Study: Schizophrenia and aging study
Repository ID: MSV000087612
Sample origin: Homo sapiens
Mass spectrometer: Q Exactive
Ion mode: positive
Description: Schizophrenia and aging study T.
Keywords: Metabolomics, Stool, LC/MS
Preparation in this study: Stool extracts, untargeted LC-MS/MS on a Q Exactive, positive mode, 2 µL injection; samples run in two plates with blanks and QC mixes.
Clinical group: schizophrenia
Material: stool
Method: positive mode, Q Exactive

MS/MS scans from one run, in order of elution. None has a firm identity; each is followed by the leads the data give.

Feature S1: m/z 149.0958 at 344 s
strong (>30%): 93.0698 [C7H9+ (C3H4O lost)] 128.0193 149.0961 [C10H13O+ precursor]
medium (5-30%): 79.0543 [C6H7+ (C4H6O lost)] 81.0699 [C6H9+ (C4H4O lost)] 91.0541 [C7H7+ (C3H6O lost)] 100.0243 105.0032 105.0697 [C8H9+ (C2H4O lost)] 107.0854 [C8H11+ (C2H2O lost)] 110.0086 121.1012 [C9H13+ (CO lost)]
weak (<5%): 121.0285 146.0298
Best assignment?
Ion formula C10H13O+; adduct and structure open. (p = 0.91).
Chance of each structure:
Mesitaldehyde, Cc1cc(C)c(C=O)c(C)c1 as [M+H]+ 0.21
durohydroquinone, Cc1c(C)c(O)c(C)c(C)c1O as [M+H-H2O]+ 0.04
2,4,5-trimethylbenzaldehyde, Cc1cc(C)c(C=O)cc1C as [M+H]+ 0.04
not listed 0.71

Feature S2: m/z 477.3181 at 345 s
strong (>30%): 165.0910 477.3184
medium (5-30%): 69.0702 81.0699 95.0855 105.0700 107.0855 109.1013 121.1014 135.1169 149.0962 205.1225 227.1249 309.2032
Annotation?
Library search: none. Candidate ion formulas, none certain: C26H46NaO6+ (score 0.21, explains 100%). By mass alone: 149.0962 C10H13O+, 135.1169 C10H15+, 121.1014 C9H13+, 109.1013 C8H13+, 107.0855 C8H11+, 105.0700 C8H9+, 95.0855 C7H11+, 81.0699 C6H9+, 69.0702 C5H9+.

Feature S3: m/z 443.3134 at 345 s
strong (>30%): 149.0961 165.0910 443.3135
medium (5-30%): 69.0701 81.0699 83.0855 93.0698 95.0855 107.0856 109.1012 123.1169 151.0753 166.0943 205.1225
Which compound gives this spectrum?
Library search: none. Candidate ion formulas, none certain: C26H44NaO4+ (score 0.46, explains 94%). By mass alone: 149.0961 C10H13O+, 123.1169 C9H15+, 109.1012 C8H13+, 107.0856 C8H11+, 95.0855 C7H11+, 93.0698 C7H9+, 83.0855 C6H11+, 81.0699 C6H9+, 69.0701 C5H9+.

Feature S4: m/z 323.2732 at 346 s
strong (>30%): 323.2730 [C24H35+ precursor]
medium (5-30%): 71.0857 [C5H11+] 81.0699 [C6H9+] 93.0698 [C7H9+] 95.0855 [C7H11+] 107.0855 [C8H11+] 109.1012 [C8H13+] 121.1012 [C9H13+] 135.1169 [C10H15+] 149.1323 [C11H17+] 159.1167 [C12H15+] 161.1324 [C12H17+] 187.1482 [C14H19+] 213.1638 [C16H21+]
Best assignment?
Best ion formula, uncertain: C24H35+. (p = 0.70)

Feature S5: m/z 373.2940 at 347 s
strong (>30%): 57.0703 [C4H9+] 67.0545 [C5H7+] 69.0701 [C5H9+] 71.0858 [C5H11+] 81.0700 [C6H9+] 83.0856 [C6H11+] 95.0855 [C7H11+] 97.1012 [C7H13+] 109.1012 [C8H13+] 121.1013 [C9H13+] 123.1169 [C9H15+] 149.0962 [C10H13O+] 245.2258 [C18H29+] 355.2844 [C21H39O4+ (H2O lost)]
Which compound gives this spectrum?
A weak lead: MG 18:1;O, C21H40O5, [M+H]+. (p = 0.55)

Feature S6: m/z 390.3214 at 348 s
strong (>30%): 149.0234
medium (5-30%): 57.0703 [C4H9+] 67.0545 [C5H7+] 69.0702 [C5H9+] 71.0858 [C5H11+] 81.0700 [C6H9+] 83.0856 [C6H11+] 95.0855 [C7H11+] 97.1012 [C7H13+] 109.1012 [C8H13+] 121.1013 [C9H13+] 123.1169 [C9H15+] 245.2260 [C18H29+] 355.2841 [C21H39O4+ (H2O + NH3 lost)]
What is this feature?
Likely formula C21H40O5 ([M+NH4]+, ion C21H44NO5+). (p = 0.96)

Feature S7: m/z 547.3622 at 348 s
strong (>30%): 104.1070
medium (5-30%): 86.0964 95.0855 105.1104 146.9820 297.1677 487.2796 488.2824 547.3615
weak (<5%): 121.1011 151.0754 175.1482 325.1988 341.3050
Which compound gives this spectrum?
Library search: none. No formula scored well. By mass alone: 104.1070 C5H14NO+, 95.0855 C7H11+, 86.0964 C5H12N+.

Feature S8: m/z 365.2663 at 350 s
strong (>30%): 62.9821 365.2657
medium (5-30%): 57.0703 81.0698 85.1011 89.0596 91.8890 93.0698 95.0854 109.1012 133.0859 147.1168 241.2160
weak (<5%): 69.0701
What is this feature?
Ion formula C20H38NaO4+; adduct and structure open. Another ion of the same compound would help confirm this.

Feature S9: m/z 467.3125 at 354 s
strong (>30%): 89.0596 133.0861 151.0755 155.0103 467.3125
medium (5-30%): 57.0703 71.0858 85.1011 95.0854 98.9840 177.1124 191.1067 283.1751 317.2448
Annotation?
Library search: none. Candidate ion formulas, none certain: C23H48O7P+ (score 0.59, explains 86%). Top candidate: [M+H]+ of C23H47O7P. Assuming C23H48O7P+: assigned ions: 191.1067 C12H15O2+, 177.1124 C8H17O4+, 155.0103 C3H8O5P+, 151.0755 C9H11O2+, 133.0861 C6H13O3+, 98.9840 H4O4P+, 95.0854 C7H11+, 89.0596 C4H9O2+, 85.1011 C6H13+, 71.0858 C5H11+, 57.0703 C4H9+.

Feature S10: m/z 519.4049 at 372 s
strong (>30%): 67.0545 [C5H7+] 69.0702 [C5H9+] 81.0700 [C6H9+] 93.0699 [C7H9+] 95.0855 [C7H11+] 107.0856 [C8H11+] 109.1012 [C8H13+] 139.1121 [C9H15O+] 147.1170 [C11H15+]
medium (5-30%): 55.0547 [C4H7+] 121.1013 [C9H13+] 123.1171 [C9H15+] 135.0807 [C9H11O+] 163.1482 [C12H19+]
Best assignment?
Likely formula C32H54O5 ([M+H]+, ion C32H55O5+). (p = 0.73)

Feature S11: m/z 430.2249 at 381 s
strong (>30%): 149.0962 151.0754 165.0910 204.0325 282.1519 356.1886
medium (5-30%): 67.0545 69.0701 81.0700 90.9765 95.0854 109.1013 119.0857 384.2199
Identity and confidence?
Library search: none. Candidate ion formulas, none certain: C21H36NO6S+ (score 0.87, explains 95%). Top candidate: [M+H]+ of C21H35NO6S. Assuming C21H36NO6S+: main product ions: 384.2199 C20H34NO4S+, 356.1886 C18H30NO4S+, 282.1519 C15H24NO2S+, 204.0325 C7H10NO4S+, 165.0910 C10H13O2+, 151.0754 C9H11O2+, 149.0962 C10H13O+, 119.0857 C9H11+, 109.1013 C8H13+, 95.0854 C7H11+, 81.0700 C6H9+, 69.0701 C5H9+, 67.0545 C5H7+. Precursor loses CH2O2 to 384.2199.

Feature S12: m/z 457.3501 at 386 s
strong (>30%): 115.0366 [C3H8NaO3+] 165.0910 [C10H13O2+] 184.8893 457.3501 [C24H50NaO6+ precursor]
medium (5-30%): 81.0702 [C6H9+] 90.9766 91.8881 93.0698 [C7H9+] 95.0856 [C7H11+] 105.0700 [C8H9+] 107.0857 [C8H11+] 109.1014 [C8H13+] 252.8767 448.5400
Which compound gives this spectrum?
Likely formula C24H50O6 ([M+Na]+, ion C24H50NaO6+). Another ion of the same compound would help confirm this. (p = 0.85)

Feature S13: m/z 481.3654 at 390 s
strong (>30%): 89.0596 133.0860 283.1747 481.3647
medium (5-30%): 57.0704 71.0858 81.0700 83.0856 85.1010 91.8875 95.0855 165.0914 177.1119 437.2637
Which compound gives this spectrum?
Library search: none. No formula scored well. By mass alone: 165.0914 C10H13O2+, 133.0860 C6H13O3+, 95.0855 C7H11+, 89.0596 C4H9O2+, 85.1010 C6H13+, 83.0856 C6H11+, 81.0700 C6H9+, 71.0858 C5H11+, 57.0704 C4H9+.

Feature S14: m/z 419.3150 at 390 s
strong (>30%): 165.0910 [C10H13O2+]
medium (5-30%): 80.9479 90.9765 155.0104 164.0831 [C10H12O2+•] 166.0944 183.0419 419.3113 [C26H43O4+ precursor]
weak (<5%): 81.0700 [C6H9+] 107.0856 [C8H11+] 135.1165 158.9638 210.0963 233.9765
Best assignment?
Likely formula C26H42O4 ([M+H]+, ion C26H43O4+). Class: Prenol lipids. (p = 0.75).
Chance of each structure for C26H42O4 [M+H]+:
11'-Carboxy-alpha-chromanol, Cc1c(C)c2c(c(C)c1O)CCC(C)(CCCC(C)CCCC(C)CCC(=O)O)O2 0.49
CCCCCCOCCCCCCC(=O)C1(C)CCc2c(C)c(O)c(C)c(C)c2O1 0.05
not listed 0.46

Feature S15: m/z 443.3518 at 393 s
strong (>30%): 69.0701 [C5H9+] 81.0699 [C6H9+] 90.9765 95.0855 [C7H11+] 109.1012 [C8H13+] 165.0909 [C10H13O2+]
medium (5-30%): 83.0856 [C6H11+] 107.0854 [C8H11+] 123.1168 [C9H15+] 133.1013 [C10H13+] 149.0961 [C10H13O+] 151.0752 [C9H11O2+] 158.9638 205.1220 [C13H17O2+]
What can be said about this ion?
Likely formula C29H46O3 ([M+H]+, ion C29H47O3+). (p = 0.76).
Chance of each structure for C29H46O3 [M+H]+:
CC(C)=CCCC(C)=CCCC(C)=CCCC(C)(O)CCc1c(C)c(O)c(C)c(C)c1O 0.17
CC(C)=CCCC(C)=CCCC(C)=CCCC(C)(O)CCc1c(C)c(C)c(O)c(O)c1C 0.05
not listed 0.78

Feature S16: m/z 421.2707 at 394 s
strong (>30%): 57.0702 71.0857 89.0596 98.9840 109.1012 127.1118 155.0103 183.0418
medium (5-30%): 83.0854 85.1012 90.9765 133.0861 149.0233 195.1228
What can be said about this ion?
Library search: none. Candidate ion formulas, none certain: C21H42O6P+ (score 0.61, explains 82%). Top candidate: [M+H]+ of C21H41O6P. Assuming C21H42O6P+: assigned ions: 183.0418 C5H12O5P+, 155.0103 C3H8O5P+, 149.0233 C8H5O3+, 127.1118 C8H15O+, 109.1012 C8H13+, 98.9840 H4O4P+, 85.1012 C6H13+, 83.0854 C6H11+, 71.0857 C5H11+, 57.0702 C4H9+.

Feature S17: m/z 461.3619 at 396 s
strong (>30%): 165.0909 [C10H13O2+]
medium (5-30%): 69.0702 [C5H9+] 81.0700 [C6H9+] 83.0855 [C6H11+] 95.0854 [C7H11+] 97.1013 [C7H13+] 109.1012 [C8H13+] 148.9977 164.0835 [C10H12O2+•] 166.0942 179.0705 [C10H11O3+] 203.1070 [C13H15O2+] 205.1225 [C13H17O2+] 444.3583
Annotation?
Likely formula C29H48O4 ([M+H]+, ion C29H49O4+). (p = 0.78).
Chance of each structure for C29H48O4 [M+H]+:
13'-carboxy-alpha-tocopherol, Cc1c(C)c2c(c(C)c1O)CCC(C)(CCCC(C)CCCC(C)CCCC(C)C(=O)O)O2 0.30
Lexacalcitol, C=C1C(=CC=C2CCCC3(C)C2CCC3C(C)OCCCC(O)(CC)CC)CC(O)CC1O 0.04
not listed 0.66

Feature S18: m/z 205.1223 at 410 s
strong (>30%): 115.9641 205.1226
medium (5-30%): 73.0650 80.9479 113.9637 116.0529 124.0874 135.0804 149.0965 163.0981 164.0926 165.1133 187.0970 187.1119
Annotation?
Best ion formula, uncertain: C13H17O2+. May be an in-source fragment.

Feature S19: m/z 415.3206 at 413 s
strong (>30%): 119.0856 [C9H11+] 151.0755 [C9H11O2+] 253.1948 [C19H25+] 271.2053 [C19H27O+]
medium (5-30%): 69.0700 [C5H9+] 81.0700 [C6H9+] 90.9765 107.0855 [C8H11+] 153.0545 [C8H9O3+] 157.1010 [C12H13+] 254.1976 255.2110 [C19H27+] 273.2209 [C19H29O+] 415.3210 [C27H43O3+ precursor]
Which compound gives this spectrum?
Likely formula C27H42O3 ([M+H]+, ion C27H43O3+). (p = 0.86).
Chance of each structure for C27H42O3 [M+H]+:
diosgenin, CC1CCC2(OC1)OC1CC3C4CC=C5CC(O)CCC5(C)C4CCC3(C)C1C2C 0.32
Pseudodiosgenin, CC1=C(CCC(C)CO)OC2CC3C4CC=C5CC(O)CCC5(C)C4CCC3(C)C12 0.10
CC1CCC2(OC1)OC1CC3C4CC=C5CC(O)CCC5(C)C4CCC3C1(C)C2C 0.07
CC1CCC2(OC1)OC1C(O)C3C4CCC5CC=CCC5(C)C4CCC3(C)C1C2C 0.06
CC1CCC2(OC1)OC1CC3C4CC(O)C5CC=CCC5(C)C4CCC3(C)C1C2C 0.04
not listed 0.41

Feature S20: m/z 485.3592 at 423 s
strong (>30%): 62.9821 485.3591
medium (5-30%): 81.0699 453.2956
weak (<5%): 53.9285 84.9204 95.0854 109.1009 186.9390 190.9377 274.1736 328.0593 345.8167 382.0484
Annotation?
Ion formula C29H50NaO4+; adduct and structure open. Another ion of the same compound would help confirm this.

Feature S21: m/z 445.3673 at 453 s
strong (>30%): 165.0910 [C10H13O2+]
medium (5-30%): 69.0702 [C5H9+] 83.0856 [C6H11+] 91.8876 95.0855 [C7H11+] 112.9198 138.1633 164.0829 [C10H12O2+•] 167.0704 [C9H11O3+] 205.1228 [C13H17O2+] 206.1995 236.2818 309.9978 428.3656 [C29H48O2+•]
Identity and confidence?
Ion formula C29H49O3+; adduct and structure open. A better scan would help confirm this. (p = 0.96).
Chance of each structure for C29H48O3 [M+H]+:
CC(=CC(=O)c1c(C)c(O)c(C)c(C)c1O)CCCC(C)CCCC(C)CCCC(C)C 0.06
CC(=CCC1=C(C)C(=O)C2(C)OC2(C)C1=O)CCCC(C)CCCC(C)CCCC(C)C 0.03
Cc1c(C)c2c(c(C=O)c1O)CCC(C)(CCCC(C)CCCC(C)CCCC(C)C)O2 0.03
not listed 0.88

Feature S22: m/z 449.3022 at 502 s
strong (>30%): 98.9842 [H4O4P+] 127.0156 [C2H8O4P+] 155.0104 [C3H8O5P+] 183.0419 [C5H12O5P+]
medium (5-30%): 67.0545 [C5H7+] 69.0702 [C5H9+] 80.9480 81.0700 [C6H9+] 90.9766 95.0855 [C7H11+] 97.1011 [C7H13+] 107.9669 109.1012 [C8H13+] 201.0524 [C5H14O6P+]
What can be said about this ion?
A weak lead: LPA O-20:2, C23H45O6P, [M+H]+. (p = 0.64)
